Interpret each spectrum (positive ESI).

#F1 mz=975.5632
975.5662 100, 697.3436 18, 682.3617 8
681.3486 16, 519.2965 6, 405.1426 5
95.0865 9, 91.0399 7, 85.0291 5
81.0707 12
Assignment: By mass alone: 85.0291 C4H5O2+, 81.0707 C6H9+. Formula: undetermined. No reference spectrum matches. Retention 5.7 min.

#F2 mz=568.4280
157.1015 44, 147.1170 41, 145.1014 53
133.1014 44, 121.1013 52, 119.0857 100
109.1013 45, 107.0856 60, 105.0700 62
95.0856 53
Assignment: By mass alone: 157.1015 C12H13+, 147.1170 C11H15+, 145.1014 C11H13+, 133.1014 C10H13+, 121.1013 C9H13+, 119.0857 C9H11+, 109.1013 C8H13+, 107.0856 C8H11+, 105.0700 C8H9+, 95.0856 C7H11+. Ranked ion formulas (unconfirmed): C36H59NO2P+, score 0.13. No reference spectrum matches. Retention 5.8 min.

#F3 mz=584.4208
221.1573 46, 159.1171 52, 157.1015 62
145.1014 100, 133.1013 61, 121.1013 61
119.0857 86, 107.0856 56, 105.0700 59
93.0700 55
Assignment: By mass alone: 159.1171 C12H15+, 157.1015 C12H13+, 145.1014 C11H13+, 133.1013 C10H13+, 121.1013 C9H13+, 119.0857 C9H11+, 107.0856 C8H11+, 105.0700 C8H9+, 93.0700 C7H9+. Formula: undetermined. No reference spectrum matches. Retention 5.8 min.

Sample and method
Species: Zea mays
Instrument: Q-Exactive
Preparation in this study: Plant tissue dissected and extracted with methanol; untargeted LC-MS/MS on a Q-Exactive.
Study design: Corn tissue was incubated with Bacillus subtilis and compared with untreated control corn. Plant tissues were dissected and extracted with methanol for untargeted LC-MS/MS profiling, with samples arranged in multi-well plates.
This injection: treatment: untreated control; material: corn plant tissue; extract: methanol
Title: Corn-Bacillus Interaction V
Repository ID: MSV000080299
